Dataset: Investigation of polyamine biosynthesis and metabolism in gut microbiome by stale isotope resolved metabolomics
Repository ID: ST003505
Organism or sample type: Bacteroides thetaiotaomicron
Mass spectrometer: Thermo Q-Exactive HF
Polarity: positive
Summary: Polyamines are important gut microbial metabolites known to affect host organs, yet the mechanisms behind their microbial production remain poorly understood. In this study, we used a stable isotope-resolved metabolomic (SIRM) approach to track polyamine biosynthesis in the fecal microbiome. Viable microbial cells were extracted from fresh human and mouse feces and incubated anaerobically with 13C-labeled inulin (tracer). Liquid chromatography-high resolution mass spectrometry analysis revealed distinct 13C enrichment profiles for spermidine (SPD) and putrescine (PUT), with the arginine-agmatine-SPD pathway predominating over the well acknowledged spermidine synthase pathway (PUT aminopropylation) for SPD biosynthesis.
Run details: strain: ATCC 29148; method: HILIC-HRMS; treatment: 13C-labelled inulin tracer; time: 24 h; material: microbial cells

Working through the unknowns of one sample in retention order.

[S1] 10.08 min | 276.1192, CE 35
1) 60.056 (15)
2) 70.066 (36) "C4H8N+"
3) 74.061 (16) "C3H8NO+"
4) 84.045 (19) "C4H6NO+"
5) 84.081 (22) "C5H10N+"
6) 101.072 (21) "C4H9N2O+"
7) 102.056 (15) "C4H8NO2+"
8) 116.071 (22) "C5H10NO2+"
9) 130.050 (21) "C5H8NO3+"
10) 148.061 (27) "C5H10NO4+"
11) 158.093 (30) "C6H12N3O2+"
12) 175.119 (100)
13) 232.141 (19)
14) 259.141 (19)
Result: Likely formula C10H17N3O6 ([M+H]+, ion C10H18N3O6+). Likely class: Carboxylic acids and derivatives. This scan alone may not settle the call. The spectrum may be mixed.

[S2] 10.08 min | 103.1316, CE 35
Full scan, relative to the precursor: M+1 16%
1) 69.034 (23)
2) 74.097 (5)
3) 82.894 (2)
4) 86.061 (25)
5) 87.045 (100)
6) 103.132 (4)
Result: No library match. No formula scored well.

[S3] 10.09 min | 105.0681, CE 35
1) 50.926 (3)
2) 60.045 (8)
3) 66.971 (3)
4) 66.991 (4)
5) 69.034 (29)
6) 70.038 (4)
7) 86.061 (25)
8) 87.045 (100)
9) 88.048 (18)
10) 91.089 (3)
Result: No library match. No formula scored well. The spectrum may be mixed.

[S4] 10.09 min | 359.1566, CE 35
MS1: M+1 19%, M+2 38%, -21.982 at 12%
1) 70.066 (100) "C4H8N+"
2) 84.082 (8) "C5H10N+"
3) 85.029 (46) "C4H5O2+"
4) 97.029 (11) "C5H5O2+"
5) 127.039 (24) "C6H7O3+"
6) 129.103 (10) "C6H13N2O+"
7) 133.061 (8) "C4H9N2O3+"
8) 145.050 (26) "C6H9O4+"
9) 199.108 (48) "C9H15N2O3+"
10) 227.067 (15) "C9H11N2O5+"
11) 227.103 (31) "C10H15N2O4+"
12) 244.093 (20) "C9H14N3O5+"
13) 244.166 (9) "C11H22N3O3+"
14) 359.157 (6) "C14H23N4O7+ precursor"
Result: Likely Pro-Glu-Asn, NC(=O)CC(NC(=O)C(CCC(=O)O)NC(=O)C1CCCN1)C(=O)O or a close isomer (C14H22N4O7, [M+H]+). Likely class: Peptidomimetics.
Structure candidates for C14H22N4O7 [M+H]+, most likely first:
Pro-Glu-Asn, NC(=O)CC(NC(=O)C(CCC(=O)O)NC(=O)C1CCCN1)C(=O)O: 71%
none of these: 29%

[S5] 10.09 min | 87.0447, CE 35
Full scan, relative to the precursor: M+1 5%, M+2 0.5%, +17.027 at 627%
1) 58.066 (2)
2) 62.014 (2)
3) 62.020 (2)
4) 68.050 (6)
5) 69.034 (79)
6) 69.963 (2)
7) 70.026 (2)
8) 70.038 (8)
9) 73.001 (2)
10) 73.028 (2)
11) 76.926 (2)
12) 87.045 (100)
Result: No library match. No formula scored well. Mass differences fit H2O to 69.034. Fragments with one fitting formula: 69.034 C4H5O+.

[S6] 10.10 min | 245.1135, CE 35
1) 70.066 (100) "C4H8N+"
2) 71.069 (5)
3) 84.081 (39) "C5H10N+"
4) 85.085 (3)
5) 101.108 (7) "C5H13N2+"
6) 116.071 (4)
7) 129.103 (23) "C6H13N2O+"
8) 130.087 (19) "C6H12NO2+"
9) 147.113 (35) "C6H15N2O2+ loss of C4H2O3"
10) 148.117 (3)
11) 209.129 (5)
12) 226.155 (10)
13) 227.139 (3)
14) 245.113 (9) "C10H17N2O5+ precursor"
Result: Tentatively Prolylglutamic acid, O=C(O)CCC(NC(=O)C1CCCN1)C(=O)O or a related isomer (C10H16N2O5, [M+H]+). Likely class: Carboxylic acids and derivatives. The spectrum may be mixed.
Structure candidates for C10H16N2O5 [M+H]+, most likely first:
Prolylglutamic acid, O=C(O)CCC(NC(=O)C1CCCN1)C(=O)O: 63%
none of these: 37%

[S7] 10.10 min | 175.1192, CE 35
1) 60.056 (11)
2) 70.066 (57) "C4H8N+"
3) 84.081 (50) "C5H10N+ loss of CH5N3O2"
4) 112.076 (17)
5) 113.071 (57) "C5H9N2O+ loss of CH6N2O"
6) 114.055 (16) "C5H8NO2+ loss of CH7N3"
7) 115.087 (16) "C5H11N2O+ loss of CH4N2O"
8) 116.071 (22) "C5H10NO2+ loss of CH5N3"
9) 129.103 (22)
10) 130.087 (24)
11) 130.098 (11) "C5H12N3O+ loss of CH3NO"
12) 158.082 (6)
13) 159.077 (100)
14) 175.119 (20) "C6H15N4O2+ precursor"
Result: Likely formula C6H14N4O2 ([M+H]+, ion C6H15N4O2+). Likely class: Carboxylic acids and derivatives. The spectrum may be mixed.
Structure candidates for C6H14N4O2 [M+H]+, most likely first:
Arginine, NC(N)=NCCCC(N)C(=O)O: 42%
none of these: 58%

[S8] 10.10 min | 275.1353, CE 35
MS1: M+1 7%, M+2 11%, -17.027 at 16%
1) 70.066 (36) "C4H8N+"
2) 74.061 (15) "C3H8NO+"
3) 84.081 (47) "C5H10N+"
4) 101.072 (16) "C4H9N2O+"
5) 112.087 (21) "C5H10N3+"
6) 116.071 (25) "C5H10NO2+"
7) 129.103 (27) "C6H13N2O+"
8) 130.086 (14) "C6H12NO2+"
9) 147.113 (14) "C6H15N2O2+"
10) 148.061 (14) "C5H10NO4+"
11) 158.093 (29) "C6H12N3O2+"
12) 175.119 (100) "C6H15N4O2+"
13) 259.141 (13)
14) 275.135 (78) "C10H19N4O5+ precursor"
Result: Likely 5-carbamimidamido-2-(3-carboxypropanoylamino)pentanoic acid, NC(N)=NCCCC(NC(=O)CCC(=O)O)C(=O)O or a close isomer (C10H18N4O5, [M+H]+). Likely class: Carboxylic acids and derivatives.
Structure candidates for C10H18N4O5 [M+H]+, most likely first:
5-carbamimidamido-2-(3-carboxypropanoylamino)pentanoic acid, NC(N)=NCCCC(NC(=O)CCC(=O)O)C(=O)O: 10%
none of these: 90%
